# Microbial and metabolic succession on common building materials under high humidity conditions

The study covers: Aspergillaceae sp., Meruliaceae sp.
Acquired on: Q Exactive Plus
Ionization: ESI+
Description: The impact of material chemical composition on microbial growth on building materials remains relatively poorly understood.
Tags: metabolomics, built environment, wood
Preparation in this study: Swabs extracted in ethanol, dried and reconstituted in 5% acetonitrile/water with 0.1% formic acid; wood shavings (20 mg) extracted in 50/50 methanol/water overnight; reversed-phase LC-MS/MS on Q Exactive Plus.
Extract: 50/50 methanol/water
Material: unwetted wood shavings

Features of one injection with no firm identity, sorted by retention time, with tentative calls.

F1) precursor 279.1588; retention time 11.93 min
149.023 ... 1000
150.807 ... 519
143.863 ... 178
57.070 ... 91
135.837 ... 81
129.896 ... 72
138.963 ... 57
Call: C16H23O4+; most likely C16H22O4 as [M+H]+. No structure assigned. Likely class: Benzene and substituted derivatives. (p = 0.82).
Candidates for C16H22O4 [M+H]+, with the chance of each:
  Dibutyl phthalate, CCCCOC(=O)c1ccccc1C(=O)OCCCC 44%
  Diisobutyl phthalate, CC(C)COC(=O)c1ccccc1C(=O)OCC(C)C 6%
  MEHP, CCCCC(CC)COC(=O)c1ccccc1C(=O)O 3%
  none of these 47%
Annotated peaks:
  149.023 C8H5O3+ (C8H18O lost)
  57.070 C4H9+

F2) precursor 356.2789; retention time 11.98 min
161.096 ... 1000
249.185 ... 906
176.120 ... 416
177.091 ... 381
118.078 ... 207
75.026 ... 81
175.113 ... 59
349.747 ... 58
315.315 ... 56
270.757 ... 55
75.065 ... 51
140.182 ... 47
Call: Tentatively 1,4-bis(2-tert-butylperoxypropan-2-yl)benzene, CC(C)(C)OOC(C)(C)c1ccc(C(C)(C)OOC(C)(C)C)cc1 (C20H34O4, [M+NH4]+). (p = 0.56).
Candidates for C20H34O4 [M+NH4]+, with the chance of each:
  1,4-bis(2-tert-butylperoxypropan-2-yl)benzene, CC(C)(C)OOC(C)(C)c1ccc(C(C)(C)OOC(C)(C)C)cc1 56%
  none of these 44%
Annotated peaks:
  177.091 C11H13O2+ (C9H25NO2 lost)
  176.120 C12H16O+•
  161.096 C11H13O+ (C9H25NO3 lost)
  118.078 C9H10+•

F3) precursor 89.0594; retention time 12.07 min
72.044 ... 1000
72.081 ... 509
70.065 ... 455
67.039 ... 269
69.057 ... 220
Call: No confident formula. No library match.
